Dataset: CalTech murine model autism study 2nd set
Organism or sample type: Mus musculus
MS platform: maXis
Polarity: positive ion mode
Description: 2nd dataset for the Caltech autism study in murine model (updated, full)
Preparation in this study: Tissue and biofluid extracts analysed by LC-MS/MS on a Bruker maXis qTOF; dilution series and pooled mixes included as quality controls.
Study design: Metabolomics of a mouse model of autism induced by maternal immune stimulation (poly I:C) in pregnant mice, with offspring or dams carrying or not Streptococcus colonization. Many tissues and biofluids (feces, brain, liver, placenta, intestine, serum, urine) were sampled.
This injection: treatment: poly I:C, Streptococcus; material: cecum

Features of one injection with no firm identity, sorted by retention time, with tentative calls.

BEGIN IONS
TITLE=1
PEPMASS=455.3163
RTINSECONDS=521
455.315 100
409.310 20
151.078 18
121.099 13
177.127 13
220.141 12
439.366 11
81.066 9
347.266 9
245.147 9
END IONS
Best ion formula, uncertain: C29H43O4+.

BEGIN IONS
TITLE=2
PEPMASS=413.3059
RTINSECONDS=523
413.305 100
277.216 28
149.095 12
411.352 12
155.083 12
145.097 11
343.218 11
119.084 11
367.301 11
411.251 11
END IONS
Best ion formula, uncertain: C27H41O3+.

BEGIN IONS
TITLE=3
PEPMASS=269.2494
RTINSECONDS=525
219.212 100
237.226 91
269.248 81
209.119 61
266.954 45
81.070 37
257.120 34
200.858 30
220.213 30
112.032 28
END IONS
Best ion formula, uncertain: C17H33O2+. This scan alone may not settle the call. Much of the strong signal is not assigned to this ion.

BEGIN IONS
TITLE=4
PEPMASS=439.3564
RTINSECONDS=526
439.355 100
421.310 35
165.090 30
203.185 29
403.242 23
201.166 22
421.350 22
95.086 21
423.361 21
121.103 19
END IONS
The ion is C30H47O2+.

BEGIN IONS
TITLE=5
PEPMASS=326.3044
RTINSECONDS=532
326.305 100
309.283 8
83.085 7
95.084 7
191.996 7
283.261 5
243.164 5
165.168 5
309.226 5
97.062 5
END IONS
Best ion formula, uncertain: C20H40NO2+.

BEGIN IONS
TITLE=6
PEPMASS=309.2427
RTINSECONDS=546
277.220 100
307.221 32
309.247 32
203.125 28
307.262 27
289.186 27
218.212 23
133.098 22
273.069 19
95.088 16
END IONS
Best ion formula, uncertain: C19H33O3+. The call may need more than this one scan. Much of the strong signal is not assigned to this ion.

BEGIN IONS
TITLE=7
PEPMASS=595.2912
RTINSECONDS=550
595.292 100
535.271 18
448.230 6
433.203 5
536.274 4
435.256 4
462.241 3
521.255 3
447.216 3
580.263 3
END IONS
Best ion formula, uncertain: C35H39N4O5+.
Assigned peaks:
m/z 435.256 C29H31N4+
m/z 448.230 C31H30NO2+
m/z 521.255 C32H33N4O3+
m/z 535.271 C33H35N4O3+
m/z 595.292 precursor

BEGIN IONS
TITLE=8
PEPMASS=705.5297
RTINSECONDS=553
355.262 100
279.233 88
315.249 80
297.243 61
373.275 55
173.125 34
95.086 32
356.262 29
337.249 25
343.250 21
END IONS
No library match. No confident formula. Low-mass fragments fit 95.086 C7H11+.

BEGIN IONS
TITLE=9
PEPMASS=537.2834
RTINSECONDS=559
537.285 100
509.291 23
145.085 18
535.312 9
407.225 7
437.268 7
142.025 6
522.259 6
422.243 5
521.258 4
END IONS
Best ion formula, uncertain: C33H37N4O3+. This scan alone may not settle the call.
Assigned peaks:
m/z 142.025 C4H4N3O3+
m/z 145.085 C7H13O3+
m/z 407.225 C27H27N4+
m/z 422.243 C25H32N3O3+
m/z 437.268 C29H33N4+
m/z 509.291 C32H37N4O2+
m/z 521.258 C32H33N4O3+
m/z 522.259 C32H34N4O3+•
m/z 537.285 precursor

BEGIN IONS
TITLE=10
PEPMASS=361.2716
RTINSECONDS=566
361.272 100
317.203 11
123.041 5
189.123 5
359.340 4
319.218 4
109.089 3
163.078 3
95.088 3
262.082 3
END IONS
Best ion formula, uncertain: C23H37O3+. Possibly formed in the source.

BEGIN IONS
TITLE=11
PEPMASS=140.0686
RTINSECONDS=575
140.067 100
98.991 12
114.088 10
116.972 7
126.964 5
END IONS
The ion is C5H11NNaO2+. Another ion of the same compound would help confirm this.

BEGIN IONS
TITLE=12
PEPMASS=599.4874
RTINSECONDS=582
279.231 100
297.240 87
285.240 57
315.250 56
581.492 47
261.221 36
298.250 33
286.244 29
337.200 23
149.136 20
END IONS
Best ion formula, uncertain: C35H67O7+.

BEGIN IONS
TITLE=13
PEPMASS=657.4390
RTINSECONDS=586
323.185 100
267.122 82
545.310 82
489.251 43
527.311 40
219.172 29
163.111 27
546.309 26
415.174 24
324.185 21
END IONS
Tentatively CC(C)(C)c1cc(CCC(=O)OCC(CO)(CO)COC(=O)CCc2cc(C(C)(C)C)c(O)c(C(C)(C)C)c2)cc(C(C)(C)C)c1O or a related isomer (C39H60O8, [M+H]+).
Ranked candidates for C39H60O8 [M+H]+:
CC(C)(C)c1cc(CCC(=O)OCC(CO)(CO)COC(=O)CCc2cc(C(C)(C)C)c(O)c(C(C)(C)C)c2)cc(C(C)(C)C)c1O (0.34)
CC(C)(C)c1cc(CCC(=O)OCC(C)(COC(=O)CCc2cc(C(C)(C)C)c(O)c(C(C)(C)C)c2)C(O)O)cc(C(C)(C)C)c1O (0.04)
not listed (0.62)
Assigned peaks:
m/z 163.111 C11H15O+
m/z 267.122 C14H19O5+
m/z 323.185 C18H27O5+
m/z 324.185 C25H24+•
m/z 415.174 C23H27O7+
m/z 489.251 C27H37O8+
m/z 545.310 C31H45O8+

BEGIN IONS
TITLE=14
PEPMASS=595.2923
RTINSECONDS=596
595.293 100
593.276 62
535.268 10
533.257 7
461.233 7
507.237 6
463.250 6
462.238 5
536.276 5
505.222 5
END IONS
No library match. Tentative formulas, best first: C34H43O9+ (score 0.24, explains 97%). Neutral losses: C2H4O2 to 535.268.

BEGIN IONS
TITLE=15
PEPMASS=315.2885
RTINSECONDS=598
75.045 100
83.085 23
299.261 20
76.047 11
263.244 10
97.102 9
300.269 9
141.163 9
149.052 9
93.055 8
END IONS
Best ion formula, uncertain: C19H39O3+.
Assigned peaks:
m/z 75.045 C3H7O2+
m/z 83.085 C6H11+
m/z 93.055 C3H9O3+
m/z 97.102 C7H13+
m/z 141.163 C10H21+

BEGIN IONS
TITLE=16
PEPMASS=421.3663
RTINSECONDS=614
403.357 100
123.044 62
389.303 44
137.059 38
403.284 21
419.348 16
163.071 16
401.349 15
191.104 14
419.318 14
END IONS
Best ion formula, uncertain: C27H49O3+.
Ranked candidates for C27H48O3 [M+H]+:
Cholestane-3,5,6-triol, CC(C)CCCC(C)C1CCC2C3CC(O)C4(O)CC(O)CCC4(C)C3CCC12C (0.24)
not listed (0.76)
Assigned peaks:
m/z 123.044 C7H7O2+
m/z 137.059 C8H9O2+
m/z 403.357 C27H47O2+

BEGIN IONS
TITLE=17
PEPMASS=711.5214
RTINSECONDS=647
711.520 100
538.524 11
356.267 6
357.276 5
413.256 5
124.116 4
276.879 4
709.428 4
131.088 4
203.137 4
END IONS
Best ion formula, uncertain: C42H72NaO7+. Another ion of the same compound would help confirm this.

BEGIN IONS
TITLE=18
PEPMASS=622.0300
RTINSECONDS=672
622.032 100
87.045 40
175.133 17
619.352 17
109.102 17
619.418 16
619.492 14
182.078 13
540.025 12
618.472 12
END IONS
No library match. No confident formula. Low-mass fragments fit 109.102 C8H13+, 87.045 C4H7O2+.

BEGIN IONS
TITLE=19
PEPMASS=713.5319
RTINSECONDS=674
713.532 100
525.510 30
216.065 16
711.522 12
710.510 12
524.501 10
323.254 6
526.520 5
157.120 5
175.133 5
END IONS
Best ion formula, uncertain: C42H74NaO7+. Another ion of the same compound would help confirm this.

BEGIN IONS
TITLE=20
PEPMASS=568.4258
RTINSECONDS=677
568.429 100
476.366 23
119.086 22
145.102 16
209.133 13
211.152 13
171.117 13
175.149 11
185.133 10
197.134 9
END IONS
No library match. No confident formula. Low-mass fragments fit 171.117 C13H15+, 145.102 C11H13+, 119.086 C9H11+.

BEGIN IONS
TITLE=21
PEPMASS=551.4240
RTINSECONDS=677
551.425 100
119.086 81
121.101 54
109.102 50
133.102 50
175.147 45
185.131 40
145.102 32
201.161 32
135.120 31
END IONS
Best ion formula, uncertain: C40H55O+.
Assigned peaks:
m/z 109.102 C8H13+
m/z 119.086 C9H11+
m/z 121.101 C9H13+
m/z 133.102 C10H13+
m/z 145.102 C11H13+
m/z 175.147 C13H19+
m/z 185.131 C14H17+
m/z 551.425 precursor

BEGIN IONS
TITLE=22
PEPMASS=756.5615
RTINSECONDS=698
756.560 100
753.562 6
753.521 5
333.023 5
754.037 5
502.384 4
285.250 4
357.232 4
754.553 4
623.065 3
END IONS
The ion is C40H79NNaO10+. Another ion of the same compound would help confirm this.

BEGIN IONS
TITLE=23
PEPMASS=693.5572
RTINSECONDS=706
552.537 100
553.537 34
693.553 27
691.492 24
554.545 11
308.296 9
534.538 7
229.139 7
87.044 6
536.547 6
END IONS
Probably PE-Cer 35:0;O3, C37H77N2O7P, as [M+H]+. This scan alone may not settle the call.
Assigned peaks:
m/z 87.044 C4H7O2+
m/z 308.296 C20H38NO+
m/z 552.537 C35H70NO3+
m/z 693.553 precursor

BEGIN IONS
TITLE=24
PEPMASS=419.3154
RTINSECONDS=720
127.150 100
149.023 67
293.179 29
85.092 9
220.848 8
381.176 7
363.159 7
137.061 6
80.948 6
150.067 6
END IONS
C26H43O4+; most likely C26H42O4 as [M+H]+. No structure assigned. Much of the strong signal is not assigned to this ion.

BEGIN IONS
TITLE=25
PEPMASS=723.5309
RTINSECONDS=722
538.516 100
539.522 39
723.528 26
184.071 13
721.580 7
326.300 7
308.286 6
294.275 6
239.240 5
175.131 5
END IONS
The ion is C40H77NaO7P+. Another ion of the same compound would help confirm this.

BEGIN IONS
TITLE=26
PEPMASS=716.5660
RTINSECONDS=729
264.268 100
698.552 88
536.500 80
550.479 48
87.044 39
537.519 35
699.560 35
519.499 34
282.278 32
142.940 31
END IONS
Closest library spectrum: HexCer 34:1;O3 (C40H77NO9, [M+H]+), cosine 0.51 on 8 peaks; too weak to name it. No confident formula. Neutral losses: H2O to 698.552, C6H12O6 to 536.500. Low-mass fragments fit 87.044 C4H7O2+.

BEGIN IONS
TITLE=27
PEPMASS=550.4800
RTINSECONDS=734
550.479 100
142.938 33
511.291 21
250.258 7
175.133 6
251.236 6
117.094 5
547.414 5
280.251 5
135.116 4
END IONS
The ion is C32H65NNaO4+. Another ion of the same compound would help confirm this.

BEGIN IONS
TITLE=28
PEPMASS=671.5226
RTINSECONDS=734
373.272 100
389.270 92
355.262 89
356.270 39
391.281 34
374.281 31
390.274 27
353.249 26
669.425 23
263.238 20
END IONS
Tentatively cholic acid-C18:2, CCCCCC=CCC=CCCCCCCCC(=O)OC1CCC2(C)C(C1)CC(O)C1C2CC(O)C2(C)C(C(C)CCC(=O)O)CCC12 or a related isomer (C42H70O6, [M+H]+).
Ranked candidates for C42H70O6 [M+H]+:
cholic acid-C18:2, CCCCCC=CCC=CCCCCCCCC(=O)OC1CCC2(C)C(C1)CC(O)C1C2CC(O)C2(C)C(C(C)CCC(=O)O)CCC12 (0.13)
not listed (0.87)
Assigned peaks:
m/z 263.238 C18H31O+
m/z 353.249 C24H33O2+
m/z 355.262 C24H35O2+
m/z 356.270 C24H36O2+•
m/z 373.272 C24H37O3+
m/z 374.281 C24H38O3+•
m/z 389.270 C24H37O4+
m/z 391.281 C24H39O4+

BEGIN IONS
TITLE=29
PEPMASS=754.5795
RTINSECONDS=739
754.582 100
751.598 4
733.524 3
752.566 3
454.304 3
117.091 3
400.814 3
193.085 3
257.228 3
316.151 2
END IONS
The ion is C41H81NNaO9+. Another ion of the same compound would help confirm this.

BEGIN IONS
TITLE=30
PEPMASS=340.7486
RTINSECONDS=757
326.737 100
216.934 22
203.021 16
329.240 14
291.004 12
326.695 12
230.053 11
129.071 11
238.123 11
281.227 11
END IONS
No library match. No confident formula. Low-mass fragments fit 129.071 C10H9+.
